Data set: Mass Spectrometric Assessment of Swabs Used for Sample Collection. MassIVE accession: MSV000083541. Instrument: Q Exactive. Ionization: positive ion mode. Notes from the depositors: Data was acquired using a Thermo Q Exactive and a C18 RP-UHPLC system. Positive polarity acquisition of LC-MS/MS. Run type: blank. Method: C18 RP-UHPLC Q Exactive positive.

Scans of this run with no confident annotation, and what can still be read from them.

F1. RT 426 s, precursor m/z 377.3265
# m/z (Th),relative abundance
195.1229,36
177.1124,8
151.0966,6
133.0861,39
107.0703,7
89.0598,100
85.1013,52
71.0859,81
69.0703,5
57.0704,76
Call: Assigned ions: 85.1013 C6H13+, 71.0859 C5H11+, 57.0704 C4H9+. Tentatively 2-[2-[2-(2-tridecoxyethoxy)ethoxy]ethoxy]ethanol, CCCCCCCCCCCCCOCCOCCOCCOCCO or a related isomer (C21H44O5, [M+H]+). Class: Organooxygen compounds.
Structure candidates for C21H44O5 [M+H]+, most likely first: 2-[2-[2-(2-tridecoxyethoxy)ethoxy]ethoxy]ethanol, CCCCCCCCCCCCCOCCOCCOCCOCCO (0.58); other (0.42)

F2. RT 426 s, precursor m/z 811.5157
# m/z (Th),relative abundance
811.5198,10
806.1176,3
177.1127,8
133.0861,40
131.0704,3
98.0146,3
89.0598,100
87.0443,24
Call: Best ion formula, uncertain: C39H80KO14+. This ion alone may not settle the call.

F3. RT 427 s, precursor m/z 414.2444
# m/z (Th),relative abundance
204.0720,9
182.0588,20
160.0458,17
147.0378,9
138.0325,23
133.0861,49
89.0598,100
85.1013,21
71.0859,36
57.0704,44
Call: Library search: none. Formula: undetermined. Small ions: 133.0861 C6H13O3+, 89.0598 C4H9O2+, 85.1013 C6H13+, 71.0859 C5H11+, 57.0704 C4H9+. Often a marker: 133.0861 (polyethylene glycol unit), 89.0598 (polyethylene glycol unit); isomers are possible.

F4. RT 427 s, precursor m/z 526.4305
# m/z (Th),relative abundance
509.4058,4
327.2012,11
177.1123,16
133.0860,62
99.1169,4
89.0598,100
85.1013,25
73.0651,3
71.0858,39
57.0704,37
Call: Fragments: 71.0858 C5H11+, 57.0704 C4H9+. Tentatively CCCCCCCCCCCCCOCCOCCOCCOCCOCCOCCOCCO or a related isomer (C27H56O8, [M+NH4]+). Class: Organooxygen compounds.
Structure candidates for C27H56O8 [M+NH4]+, most likely first: CCCCCCCCCCCCCOCCOCCOCCOCCOCCOCCOCCO (0.69); CC(C)CCCCCCCCCCOCCOCCOCCOCCOCCOCCOCCO (0.04); other (0.27)

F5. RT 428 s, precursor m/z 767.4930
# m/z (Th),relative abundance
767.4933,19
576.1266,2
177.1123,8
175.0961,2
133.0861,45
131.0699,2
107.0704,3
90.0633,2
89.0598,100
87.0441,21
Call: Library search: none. Formula: undetermined. Small ions: 133.0861 C6H13O3+, 89.0598 C4H9O2+, 87.0441 C4H7O2+. Often a marker: 133.0861 (polyethylene glycol unit), 89.0598 (polyethylene glycol unit); isomers are possible.

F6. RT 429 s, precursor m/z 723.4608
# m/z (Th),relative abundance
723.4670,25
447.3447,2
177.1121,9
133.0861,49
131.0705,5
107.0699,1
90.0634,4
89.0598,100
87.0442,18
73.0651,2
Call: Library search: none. Formula: undetermined. Small ions: 133.0861 C6H13O3+, 89.0598 C4H9O2+, 87.0442 C4H7O2+. Often a marker: 133.0861 (polyethylene glycol unit), 89.0598 (polyethylene glycol unit); isomers are possible.

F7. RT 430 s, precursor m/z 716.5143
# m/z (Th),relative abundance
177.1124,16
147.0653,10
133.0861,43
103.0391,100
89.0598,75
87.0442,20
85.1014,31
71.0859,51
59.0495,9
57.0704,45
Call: Assigned ions: 133.0861 C6H13O3+, 103.0391 C4H7O3+, 89.0598 C4H9O2+, 85.1014 C6H13+, 71.0859 C5H11+, 57.0704 C4H9+. Tentatively CCCCCCCCCCCCCOCCOCCOCCOCCOCCOCCOCCOCCOCCOCCOCC(=O)O or a related isomer (C35H70O13, [M+NH4]+). Class: Carboxylic acids and derivatives.
Structure candidates for C35H70O13 [M+NH4]+, most likely first: CCCCCCCCCCCCCOCCOCCOCCOCCOCCOCCOCCOCCOCCOCCOCC(=O)O (0.59); other (0.41)

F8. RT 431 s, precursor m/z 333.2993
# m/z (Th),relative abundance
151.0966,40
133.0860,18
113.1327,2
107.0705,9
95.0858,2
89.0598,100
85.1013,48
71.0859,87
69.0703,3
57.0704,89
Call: Main product ions: 71.0859 C5H11+, 57.0704 C4H9+. Tentatively 2-[2-(2-tridecoxyethoxy)ethoxy]ethanol, CCCCCCCCCCCCCOCCOCCOCCO or a related isomer (C19H40O4, [M+H]+). Class: Organooxygen compounds.
Structure candidates for C19H40O4 [M+H]+, most likely first: 2-[2-(2-tridecoxyethoxy)ethoxy]ethanol, CCCCCCCCCCCCCOCCOCCOCCO (0.65); 2-[2-[2-(11-methyldodecoxy)ethoxy]ethoxy]ethanol, CC(C)CCCCCCCCCCOCCOCCOCCO (0.04); other (0.31)

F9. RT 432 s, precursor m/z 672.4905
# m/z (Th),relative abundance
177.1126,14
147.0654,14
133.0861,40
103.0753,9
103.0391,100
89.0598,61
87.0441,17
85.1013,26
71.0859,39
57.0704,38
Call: Fragment formulas: 103.0391 C4H7O3+, 89.0598 C4H9O2+. Tentatively CCCCCCCCCCCCCOCCOCCOCCOCCOCCOCCOCCOCCOCCOCC(=O)O or a related isomer (C33H66O12, [M+NH4]+). Class: Carboxylic acids and derivatives.
Structure candidates for C33H66O12 [M+NH4]+, most likely first: CCCCCCCCCCCCCOCCOCCOCCOCCOCCOCCOCCOCCOCCOCC(=O)O (0.53); other (0.47)

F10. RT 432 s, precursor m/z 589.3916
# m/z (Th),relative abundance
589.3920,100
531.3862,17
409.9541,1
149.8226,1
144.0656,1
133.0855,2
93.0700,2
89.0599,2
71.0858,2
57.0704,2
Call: Fragments: 531.3862 C27H56NaO8+, 133.0855 C6H13O3+, 93.0700 C7H9+, 89.0599 C4H9O2+, 71.0858 C5H11+, 57.0704 C4H9+. [M+Na]+ of C29H58O10; probably CCCCCCCCCCCCCOCCOCCOCCOCCOCCOCCOCCOCC(=O)O or a near isomer.
Structure candidates for C29H58O10 [M+Na]+, most likely first: CCCCCCCCCCCCCOCCOCCOCCOCCOCCOCCOCCOCC(=O)O (0.75); other (0.25)

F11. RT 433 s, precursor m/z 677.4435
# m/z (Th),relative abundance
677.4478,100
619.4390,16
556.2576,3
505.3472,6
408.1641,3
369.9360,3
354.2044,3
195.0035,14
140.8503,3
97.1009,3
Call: The ion is C33H66NaO12+. This ion alone may not settle the call.

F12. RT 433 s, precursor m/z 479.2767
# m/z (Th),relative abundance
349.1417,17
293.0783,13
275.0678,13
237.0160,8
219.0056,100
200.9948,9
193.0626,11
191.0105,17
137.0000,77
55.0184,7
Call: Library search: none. Formula candidates: C23H44O8P+ (score 0.74, explains 92%); C28H40NaO5+ (score 0.12, explains 92%). Top candidate: [M+H]+ of C23H43O8P. If C23H44O8P+: peaks explained: 219.0056 C7H8O6P+, 137.0000 C3H6O4P+.

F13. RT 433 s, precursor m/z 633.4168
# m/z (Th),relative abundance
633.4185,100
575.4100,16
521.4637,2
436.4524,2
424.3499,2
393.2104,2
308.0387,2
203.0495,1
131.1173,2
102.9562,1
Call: The ion is C31H62NaO11+. This ion alone may not settle the call.

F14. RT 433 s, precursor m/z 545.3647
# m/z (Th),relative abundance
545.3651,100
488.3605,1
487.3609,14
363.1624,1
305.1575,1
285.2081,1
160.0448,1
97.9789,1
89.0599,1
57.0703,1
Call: [M+Na]+ of C27H54O9; probably CCCCCCCCCCCCCOCCOCCOCCOCCOCCOCCOCC(=O)O or a near isomer. Class: Carboxylic acids and derivatives.
Structure candidates for C27H54O9 [M+Na]+, most likely first: CCCCCCCCCCCCCOCCOCCOCCOCCOCCOCCOCC(=O)O (0.71); other (0.29)

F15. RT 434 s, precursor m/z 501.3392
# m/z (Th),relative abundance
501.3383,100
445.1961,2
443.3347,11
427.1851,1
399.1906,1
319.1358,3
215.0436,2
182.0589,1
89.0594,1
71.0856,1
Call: Main product ions: 443.3347 C23H48NaO6+, 319.1358 C12H24NaO8+, 89.0594 C4H9O2+, 71.0856 C5H11+. Best ion formula, uncertain: C25H50NaO8+.

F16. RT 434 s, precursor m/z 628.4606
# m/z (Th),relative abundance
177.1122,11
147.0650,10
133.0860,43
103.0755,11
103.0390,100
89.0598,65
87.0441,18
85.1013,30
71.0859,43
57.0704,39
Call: Tentatively CCCCCCCCCCCCCOCCOCCOCCOCCOCCOCCOCCOCCOCC(=O)O or a related isomer (C31H62O11, [M+NH4]+). Class: Carboxylic acids and derivatives.
Structure candidates for C31H62O11 [M+NH4]+, most likely first: CCCCCCCCCCCCCOCCOCCOCCOCCOCCOCCOCCOCCOCC(=O)O (0.58); other (0.42)

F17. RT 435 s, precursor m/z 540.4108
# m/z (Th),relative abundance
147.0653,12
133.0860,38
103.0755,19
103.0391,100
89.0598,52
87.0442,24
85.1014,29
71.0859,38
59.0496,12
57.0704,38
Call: Peaks explained: 103.0391 C4H7O3+, 89.0598 C4H9O2+. Tentatively CCCCCCCCCCCCCOCCOCCOCCOCCOCCOCCOCC(=O)O or a related isomer (C27H54O9, [M+NH4]+). Class: Carboxylic acids and derivatives.
Structure candidates for C27H54O9 [M+NH4]+, most likely first: CCCCCCCCCCCCCOCCOCCOCCOCCOCCOCCOCC(=O)O (0.68); other (0.32)

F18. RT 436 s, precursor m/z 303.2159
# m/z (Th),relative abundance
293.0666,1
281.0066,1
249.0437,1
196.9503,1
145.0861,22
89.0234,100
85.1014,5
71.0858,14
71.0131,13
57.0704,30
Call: Assigned ions: 89.0234 C3H5O3+, 57.0704 C4H9+. Tentatively dibutyl 2-butoxybutanedioate, CCCCOC(=O)CC(OCCCC)C(=O)OCCCC (C16H30O5, [M+H]+).
Structure candidates for C16H30O5 [M+H]+, most likely first: dibutyl 2-butoxybutanedioate, CCCCOC(=O)CC(OCCCC)C(=O)OCCCC (0.59); bis(2-methylpropyl) 2-(2-methylpropoxy)butanedioate, CC(C)COC(=O)CC(OCC(C)C)C(=O)OCC(C)C (0.09); other (0.32)

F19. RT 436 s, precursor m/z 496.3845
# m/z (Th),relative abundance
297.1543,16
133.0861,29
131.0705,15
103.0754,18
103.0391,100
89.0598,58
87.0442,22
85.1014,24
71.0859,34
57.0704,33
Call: Fragment formulas: 103.0391 C4H7O3+, 89.0598 C4H9O2+, 71.0859 C5H11+. Tentatively CCCCCCCCCCCCCOCCOCCOCCOCCOCCOCC(=O)O or a related isomer (C25H50O8, [M+NH4]+). Class: Carboxylic acids and derivatives.
Structure candidates for C25H50O8 [M+NH4]+, most likely first: CCCCCCCCCCCCCOCCOCCOCCOCCOCCOCC(=O)O (0.60); other (0.40)

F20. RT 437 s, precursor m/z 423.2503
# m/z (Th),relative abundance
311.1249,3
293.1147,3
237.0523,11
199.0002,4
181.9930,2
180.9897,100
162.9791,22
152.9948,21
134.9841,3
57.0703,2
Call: Peaks explained: 237.0523 C8H14O6P+, 199.0002 C4H8O7P+, 180.9897 C4H6O6P+, 162.9791 C4H4O5P+, 152.9948 C3H6O5P+. Tentatively dibutyl 2-dibutoxyphosphorylbutanedioate, CCCCOC(=O)CC(C(=O)OCCCC)P(=O)(OCCCC)OCCCC (C20H39O7P, [M+H]+). Class: Organic phosphonic acids and derivatives.
Structure candidates for C20H39O7P [M+H]+, most likely first: dibutyl 2-dibutoxyphosphorylbutanedioate, CCCCOC(=O)CC(C(=O)OCCCC)P(=O)(OCCCC)OCCCC (0.63); other (0.37)

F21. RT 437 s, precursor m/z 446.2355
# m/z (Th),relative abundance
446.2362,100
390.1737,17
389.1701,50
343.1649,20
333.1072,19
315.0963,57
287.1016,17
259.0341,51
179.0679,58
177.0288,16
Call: Ion C20H39NaO7P+, likely [M+Na]+ of C20H39O7P; structure open. What was isolated is the M+1 isotope of that ion.

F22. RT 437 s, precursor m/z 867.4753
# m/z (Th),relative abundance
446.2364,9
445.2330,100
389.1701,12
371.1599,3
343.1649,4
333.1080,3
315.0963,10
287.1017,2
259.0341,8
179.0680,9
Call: Assigned ions: 445.2330 C20H39NaO7P+, 389.1701 C16H31NaO7P+, 343.1649 C15H29NaO5P+, 315.0963 C12H21NaO6P+, 259.0341 C8H13NaO6P+, 179.0680 C8H12NaO3+. Best ion formula, uncertain: C40H78NaO14P2+.

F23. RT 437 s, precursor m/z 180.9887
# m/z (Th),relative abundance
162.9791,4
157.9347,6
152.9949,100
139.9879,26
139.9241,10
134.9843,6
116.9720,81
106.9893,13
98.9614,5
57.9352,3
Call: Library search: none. Formula: undetermined. Neutral losses: CO to 152.9949, CH2O2 + H2O to 116.9720, C2H2O3 to 106.9893.

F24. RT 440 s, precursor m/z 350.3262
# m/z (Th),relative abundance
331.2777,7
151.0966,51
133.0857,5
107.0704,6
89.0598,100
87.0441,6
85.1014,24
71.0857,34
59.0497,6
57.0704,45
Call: Assigned ions: 151.0966 C6H15O4+, 57.0704 C4H9+. Tentatively 2-[2-(2-tridecoxyethoxy)ethoxy]ethanol, CCCCCCCCCCCCCOCCOCCOCCO or a related isomer (C19H40O4, [M+NH4]+). Class: Organooxygen compounds.
Structure candidates for C19H40O4 [M+NH4]+, most likely first: 2-[2-(2-tridecoxyethoxy)ethoxy]ethanol, CCCCCCCCCCCCCOCCOCCOCCO (0.57); 2-[2-[2-(11-methyldodecoxy)ethoxy]ethoxy]ethanol, CC(C)CCCCCCCCCCOCCOCCOCCO (0.07); other (0.36)

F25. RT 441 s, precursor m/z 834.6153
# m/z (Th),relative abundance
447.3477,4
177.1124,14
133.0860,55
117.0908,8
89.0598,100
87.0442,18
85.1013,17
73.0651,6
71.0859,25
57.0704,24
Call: Fragment formulas: 133.0860 C6H13O3+, 89.0598 C4H9O2+, 71.0859 C5H11+, 57.0704 C4H9+. Ion C41H88NO15+, likely [M+NH4]+ of C41H84O15; structure open. Class: Organooxygen compounds.
Structure candidates for C41H84O15 [M+NH4]+, most likely first: CCCCCCCCCCCCCOCCOCCOCCOCCOCCOCCOCCOCCOCCOCCOCCOCCOCCOCCO (0.28); CC(C)CCCCCCCCCCOCCOCCOCCOCCOCCOCCOCCOCCOCCOCCOCCOCCOCCOCCO (0.06); other (0.66)

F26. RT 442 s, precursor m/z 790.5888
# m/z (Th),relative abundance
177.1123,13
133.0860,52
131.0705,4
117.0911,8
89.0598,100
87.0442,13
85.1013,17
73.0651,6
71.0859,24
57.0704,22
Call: Fragment formulas: 133.0860 C6H13O3+, 89.0598 C4H9O2+, 71.0859 C5H11+. Ion C39H84NO14+, likely [M+NH4]+ of C39H80O14; structure open. Class: Organooxygen compounds.
Structure candidates for C39H80O14 [M+NH4]+, most likely first: CCCCCCCCCCCCCOCCOCCOCCOCCOCCOCCOCCOCCOCCOCCOCCOCCOCCO (0.26); CC(C)CCCCCCCCCCOCCOCCOCCOCCOCCOCCOCCOCCOCCOCCOCCOCCOCCO (0.05); other (0.69)

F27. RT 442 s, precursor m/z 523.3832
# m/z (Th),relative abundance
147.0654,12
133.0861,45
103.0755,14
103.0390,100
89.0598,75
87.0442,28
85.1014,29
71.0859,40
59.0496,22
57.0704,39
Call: Main product ions: 133.0861 C6H13O3+, 103.0390 C4H7O3+, 89.0598 C4H9O2+. Ion C27H55O9+, likely [M+H]+ of C27H54O9; structure open.

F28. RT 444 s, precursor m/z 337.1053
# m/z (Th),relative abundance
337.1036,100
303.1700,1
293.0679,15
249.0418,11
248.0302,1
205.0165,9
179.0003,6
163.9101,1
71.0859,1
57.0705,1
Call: Best ion formula, uncertain: C18H18NaO5+. This scan alone may not settle the call.

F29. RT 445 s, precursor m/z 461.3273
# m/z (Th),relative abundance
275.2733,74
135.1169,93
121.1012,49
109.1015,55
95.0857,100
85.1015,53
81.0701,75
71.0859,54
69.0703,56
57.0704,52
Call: Best ion formula, uncertain: C28H45O5+. This ion alone may not settle the call.

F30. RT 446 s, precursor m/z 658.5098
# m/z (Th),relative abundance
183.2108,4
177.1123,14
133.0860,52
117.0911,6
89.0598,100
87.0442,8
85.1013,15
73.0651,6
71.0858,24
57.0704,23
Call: Fragment formulas: 133.0860 C6H13O3+, 89.0598 C4H9O2+. Tentatively C13-Alcohol-10-ethoxylate, CCCCCCCCCCCCCOCCOCCOCCOCCOCCOCCOCCOCCOCCOCCO or a related isomer (C33H68O11, [M+NH4]+). Class: Organooxygen compounds.
Structure candidates for C33H68O11 [M+NH4]+, most likely first: C13-Alcohol-10-ethoxylate, CCCCCCCCCCCCCOCCOCCOCCOCCOCCOCCOCCOCCOCCOCCO (0.38); CC(C)CCCCCCCCCCOCCOCCOCCOCCOCCOCCOCCOCCOCCOCCO (0.04); other (0.58)

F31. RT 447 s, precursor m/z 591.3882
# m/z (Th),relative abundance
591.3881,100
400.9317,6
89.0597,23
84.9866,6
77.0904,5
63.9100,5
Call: Best ion formula, uncertain: C34H55O8+.

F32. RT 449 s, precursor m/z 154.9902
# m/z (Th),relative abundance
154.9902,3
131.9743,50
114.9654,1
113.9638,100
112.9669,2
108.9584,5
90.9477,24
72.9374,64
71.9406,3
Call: Reads as inorganic or metal-containing ion.

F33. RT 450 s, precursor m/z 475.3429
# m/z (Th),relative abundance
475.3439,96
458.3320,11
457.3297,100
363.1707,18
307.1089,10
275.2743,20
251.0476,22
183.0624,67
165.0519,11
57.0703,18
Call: Best ion formula, uncertain: C29H47O5+. This scan alone may not settle the call.

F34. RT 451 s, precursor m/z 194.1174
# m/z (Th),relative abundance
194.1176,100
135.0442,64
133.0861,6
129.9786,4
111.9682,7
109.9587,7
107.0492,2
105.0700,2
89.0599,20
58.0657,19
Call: Tentatively (4-carboxyphenyl)methyl-trimethylazanium, C[N+](C)(C)Cc1ccc(C(=O)O)cc1 or a related isomer (C11H16NO2, [M]+).
Structure candidates for C11H16NO2 [M]+, most likely first: (4-carboxyphenyl)methyl-trimethylazanium, C[N+](C)(C)Cc1ccc(C(=O)O)cc1 (0.47); (3-carboxyphenyl)methyl-trimethylazanium, C[N+](C)(C)Cc1cccc(C(=O)O)c1 (0.06); other (0.47)
